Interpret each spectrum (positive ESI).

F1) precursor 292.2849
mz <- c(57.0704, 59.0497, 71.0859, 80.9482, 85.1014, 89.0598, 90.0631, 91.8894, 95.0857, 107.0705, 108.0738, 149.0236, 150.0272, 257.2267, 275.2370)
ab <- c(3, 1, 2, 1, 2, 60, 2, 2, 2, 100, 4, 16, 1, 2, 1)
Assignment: Tentatively 2-(2-dodecoxyethoxy)ethanol, CCCCCCCCCCCCOCCOCCO or a related isomer (C16H34O3, [M+NH4]+). Elutes at 6.0 min.
Structure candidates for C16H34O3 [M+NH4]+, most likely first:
- 2-(2-dodecoxyethoxy)ethanol, CCCCCCCCCCCCOCCOCCO 60%
- none of these 40%
Peak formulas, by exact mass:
- 107.0705 C4H11O3+

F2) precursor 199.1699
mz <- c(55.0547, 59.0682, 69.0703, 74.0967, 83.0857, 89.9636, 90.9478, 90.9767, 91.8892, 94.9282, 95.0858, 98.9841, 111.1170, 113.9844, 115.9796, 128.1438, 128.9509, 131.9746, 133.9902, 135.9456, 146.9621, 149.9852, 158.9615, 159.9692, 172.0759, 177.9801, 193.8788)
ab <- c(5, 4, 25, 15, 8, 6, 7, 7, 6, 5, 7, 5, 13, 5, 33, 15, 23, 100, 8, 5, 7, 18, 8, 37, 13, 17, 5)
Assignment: Ion C12H23O2+, likely [M+H]+ of C12H22O2; structure open. Much of the strong signal is not assigned to this ion. Elutes at 6.1 min.

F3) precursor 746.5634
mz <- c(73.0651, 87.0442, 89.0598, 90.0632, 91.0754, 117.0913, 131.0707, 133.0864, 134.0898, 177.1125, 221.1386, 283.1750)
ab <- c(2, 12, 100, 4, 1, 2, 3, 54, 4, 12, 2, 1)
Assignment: Ion C37H80NO13+, likely [M+NH4]+ of C37H76O13; structure open. Likely class: Organooxygen compounds. Elutes at 6.1 min.
Structure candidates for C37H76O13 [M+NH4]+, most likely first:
- CCCCCCCCCCCCCOCCOCCOCCOCCOCCOCCOCCOCCOCCOCCOCCOCCO 46%
- CC(C)CCCCCCCCCCOCCOCCOCCOCCOCCOCCOCCOCCOCCOCCOCCOCCO 4%
- none of these 50%
Peak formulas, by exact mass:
- 177.1125 C8H17O4+
- 133.0864 C6H13O3+
- 89.0598 C4H9O2+
- 87.0442 C4H7O2+

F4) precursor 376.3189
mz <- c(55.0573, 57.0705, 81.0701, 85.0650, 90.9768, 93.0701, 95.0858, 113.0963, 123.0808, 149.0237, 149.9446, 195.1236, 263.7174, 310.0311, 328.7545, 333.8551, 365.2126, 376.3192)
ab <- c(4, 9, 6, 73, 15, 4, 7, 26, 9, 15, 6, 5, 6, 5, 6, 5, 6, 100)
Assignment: Small ions: 123.0808 C8H11O+, 113.0963 C7H13O+, 95.0858 C7H11+, 93.0701 C7H9+, 85.0650 C5H9O+, 81.0701 C6H9+, 57.0705 C4H9+. Elutes at 6.2 min.

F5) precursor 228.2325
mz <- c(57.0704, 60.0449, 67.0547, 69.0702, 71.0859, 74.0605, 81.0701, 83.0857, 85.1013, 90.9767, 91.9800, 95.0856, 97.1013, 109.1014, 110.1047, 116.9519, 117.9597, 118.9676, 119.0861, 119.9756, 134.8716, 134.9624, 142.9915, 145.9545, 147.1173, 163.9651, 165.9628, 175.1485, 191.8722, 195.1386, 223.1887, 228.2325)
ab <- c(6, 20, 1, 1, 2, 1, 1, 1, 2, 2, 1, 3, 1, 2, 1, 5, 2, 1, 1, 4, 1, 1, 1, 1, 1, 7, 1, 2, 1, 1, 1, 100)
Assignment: Ion formula probably C14H30NO+. This spectrum alone may not be enough to confirm it. Elutes at 6.1 min.
Structure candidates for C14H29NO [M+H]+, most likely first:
- Tetradecanamide, CCCCCCCCCCCCCC(N)=O 9%
- 2-aminotetradec-3-en-1-ol, CCCCCCCCCCC=CC(N)CO 5%
- none of these 86%
Peak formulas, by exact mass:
- 228.2325 precursor
- 109.1014 C8H13+
- 95.0856 C7H11+
- 85.1013 C6H13+
- 83.0857 C6H11+
- 81.0701 C6H9+
- 71.0859 C5H11+
- 69.0702 C5H9+
- 67.0547 C5H7+
- 60.0449 C2H6NO+
- 57.0704 C4H9+

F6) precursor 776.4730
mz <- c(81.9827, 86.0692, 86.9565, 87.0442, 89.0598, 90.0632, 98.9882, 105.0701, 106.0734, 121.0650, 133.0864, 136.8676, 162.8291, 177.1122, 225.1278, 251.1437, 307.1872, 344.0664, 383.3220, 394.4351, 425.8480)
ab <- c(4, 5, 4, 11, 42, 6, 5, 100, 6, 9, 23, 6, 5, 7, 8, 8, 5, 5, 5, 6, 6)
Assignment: Small ions: 133.0864 C6H13O3+, 121.0650 C8H9O+, 105.0701 C8H9+, 89.0598 C4H9O2+, 87.0442 C4H7O2+. Possible markers: 133.0864 (polyethylene glycol unit), 89.0598 (polyethylene glycol unit). Elutes at 6.2 min.

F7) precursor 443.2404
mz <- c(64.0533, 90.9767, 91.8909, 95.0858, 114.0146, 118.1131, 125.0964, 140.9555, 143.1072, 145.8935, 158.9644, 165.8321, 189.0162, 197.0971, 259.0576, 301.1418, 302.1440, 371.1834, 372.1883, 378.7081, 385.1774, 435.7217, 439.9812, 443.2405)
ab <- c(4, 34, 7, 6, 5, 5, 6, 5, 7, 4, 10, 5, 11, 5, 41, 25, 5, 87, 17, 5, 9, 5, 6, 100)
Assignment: Small ions: 143.1072 C8H15O2+, 125.0964 C8H13O+, 95.0858 C7H11+. Elutes at 6.2 min.

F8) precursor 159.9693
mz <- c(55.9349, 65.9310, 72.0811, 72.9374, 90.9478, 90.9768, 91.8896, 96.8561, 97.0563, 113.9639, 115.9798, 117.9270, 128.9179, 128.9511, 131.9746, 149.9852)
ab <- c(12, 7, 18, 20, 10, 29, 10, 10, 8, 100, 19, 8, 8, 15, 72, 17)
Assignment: Likely inorganic or metal-containing ion. Elutes at 6.2 min.

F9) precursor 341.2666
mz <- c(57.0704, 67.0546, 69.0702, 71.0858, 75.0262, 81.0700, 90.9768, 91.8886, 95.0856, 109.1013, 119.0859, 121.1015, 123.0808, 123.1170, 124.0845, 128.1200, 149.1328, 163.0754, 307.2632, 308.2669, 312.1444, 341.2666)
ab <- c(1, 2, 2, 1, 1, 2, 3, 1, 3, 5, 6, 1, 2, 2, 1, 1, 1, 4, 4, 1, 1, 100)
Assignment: Tentatively Triethylene Glycol Monododecyl Ether, CCCCCCCCCCCCOCCOCCOCCO or a related isomer (C18H38O4, [M+Na]+). Likely class: Organooxygen compounds. This ion alone may not settle the call. Elutes at 6.0 min.
Peak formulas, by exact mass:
- 341.2666 precursor
- 149.1328 C11H17+
- 123.1170 C9H15+
- 123.0808 C8H11O+
- 121.1015 C9H13+
- 119.0859 C9H11+
- 109.1013 C8H13+
- 95.0856 C7H11+
- 81.0700 C6H9+
- 71.0858 C5H11+
- 69.0702 C5H9+
- 67.0546 C5H7+
- 57.0704 C4H9+

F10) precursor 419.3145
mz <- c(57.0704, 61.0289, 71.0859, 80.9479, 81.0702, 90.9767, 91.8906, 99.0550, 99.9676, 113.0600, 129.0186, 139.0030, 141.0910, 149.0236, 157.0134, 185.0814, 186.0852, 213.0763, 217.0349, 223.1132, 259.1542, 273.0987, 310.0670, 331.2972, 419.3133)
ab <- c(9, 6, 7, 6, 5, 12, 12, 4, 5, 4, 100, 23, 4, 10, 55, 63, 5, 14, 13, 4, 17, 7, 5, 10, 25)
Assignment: Small ions: 157.0134 C6H5O5+, 129.0186 C5H5O4+, 81.0702 C6H9+, 71.0859 C5H11+, 61.0289 C2H5O2+, 57.0704 C4H9+. Elutes at 6.2 min.

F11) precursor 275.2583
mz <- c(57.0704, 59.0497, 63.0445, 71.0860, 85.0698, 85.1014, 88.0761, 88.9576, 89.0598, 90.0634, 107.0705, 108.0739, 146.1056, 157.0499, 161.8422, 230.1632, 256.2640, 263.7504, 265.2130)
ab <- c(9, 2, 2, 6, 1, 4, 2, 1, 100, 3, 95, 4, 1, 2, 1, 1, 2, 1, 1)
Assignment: Tentatively 2-(2-dodecoxyethoxy)ethanol, CCCCCCCCCCCCOCCOCCO or a related isomer (C16H34O3, [M+H]+). Elutes at 6.0 min.
Structure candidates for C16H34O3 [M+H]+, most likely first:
- 2-(2-dodecoxyethoxy)ethanol, CCCCCCCCCCCCOCCOCCO 69%
- none of these 31%
Peak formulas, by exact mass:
- 107.0705 C4H11O3+
- 85.1014 C6H13+
- 71.0860 C5H11+
- 57.0704 C4H9+

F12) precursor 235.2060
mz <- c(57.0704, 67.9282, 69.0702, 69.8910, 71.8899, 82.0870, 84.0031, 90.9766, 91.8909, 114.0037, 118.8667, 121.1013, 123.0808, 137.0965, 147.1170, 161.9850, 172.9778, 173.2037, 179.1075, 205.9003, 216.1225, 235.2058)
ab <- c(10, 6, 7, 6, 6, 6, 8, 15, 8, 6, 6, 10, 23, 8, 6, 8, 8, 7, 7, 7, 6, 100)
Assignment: Composition C16H27O+; not identified further. This scan alone may not settle the call. Elutes at 6.2 min.

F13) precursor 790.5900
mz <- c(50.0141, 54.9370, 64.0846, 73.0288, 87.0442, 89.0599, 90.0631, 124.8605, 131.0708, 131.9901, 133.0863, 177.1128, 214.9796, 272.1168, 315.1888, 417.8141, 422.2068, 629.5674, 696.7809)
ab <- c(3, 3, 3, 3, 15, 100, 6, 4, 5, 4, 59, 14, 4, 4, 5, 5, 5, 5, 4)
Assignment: Ion formula probably C39H84NO14+. Elutes at 6.1 min.
Structure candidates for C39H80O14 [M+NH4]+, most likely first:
- CCCCCCCCCCCCCOCCOCCOCCOCCOCCOCCOCCOCCOCCOCCOCCOCCOCCO 47%
- none of these 53%
Peak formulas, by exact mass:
- 177.1128 C8H17O4+
- 133.0863 C6H13O3+
- 131.0708 C6H11O3+
- 89.0599 C4H9O2+
- 87.0442 C4H7O2+

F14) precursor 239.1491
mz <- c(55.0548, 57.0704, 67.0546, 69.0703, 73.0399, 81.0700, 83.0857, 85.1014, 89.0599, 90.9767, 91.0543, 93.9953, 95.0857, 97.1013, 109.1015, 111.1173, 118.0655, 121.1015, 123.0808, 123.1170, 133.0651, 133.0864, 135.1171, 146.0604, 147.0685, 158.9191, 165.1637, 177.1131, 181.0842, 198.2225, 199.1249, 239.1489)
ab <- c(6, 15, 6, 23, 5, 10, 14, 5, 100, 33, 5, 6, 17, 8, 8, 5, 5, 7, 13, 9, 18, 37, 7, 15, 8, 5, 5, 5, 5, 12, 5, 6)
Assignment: Ion formula probably C10H23O6+. May be an in-source fragment. Elutes at 6.0 min.
Peak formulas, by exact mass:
- 239.1489 precursor
- 177.1131 C8H17O4+
- 133.0864 C6H13O3+
- 123.1170 C9H15+
- 123.0808 C8H11O+
- 121.1015 C9H13+
- 111.1173 C8H15+
- 109.1015 C8H13+
- 97.1013 C7H13+
- 95.0857 C7H11+
- 91.0543 C7H7+
- 89.0599 C4H9O2+
- 85.1014 C6H13+
- 83.0857 C6H11+
- 81.0700 C6H9+
- 69.0703 C5H9+
- 67.0546 C5H7+
- 57.0704 C4H9+
- 55.0548 C4H7+

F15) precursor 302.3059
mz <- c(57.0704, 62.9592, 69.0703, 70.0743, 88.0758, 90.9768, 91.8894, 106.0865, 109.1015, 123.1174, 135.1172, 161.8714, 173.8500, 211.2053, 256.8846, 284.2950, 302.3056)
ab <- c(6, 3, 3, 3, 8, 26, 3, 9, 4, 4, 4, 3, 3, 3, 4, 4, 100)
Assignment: Ion formula probably C18H40NO2+. Elutes at 6.0 min.

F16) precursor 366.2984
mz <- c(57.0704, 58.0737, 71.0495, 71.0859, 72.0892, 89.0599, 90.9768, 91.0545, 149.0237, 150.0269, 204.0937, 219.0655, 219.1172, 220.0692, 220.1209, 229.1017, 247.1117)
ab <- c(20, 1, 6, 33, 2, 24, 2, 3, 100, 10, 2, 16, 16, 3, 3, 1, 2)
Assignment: Composition C20H41NNaO3+; not identified further. This ion alone may not settle the call. Elutes at 6.0 min.
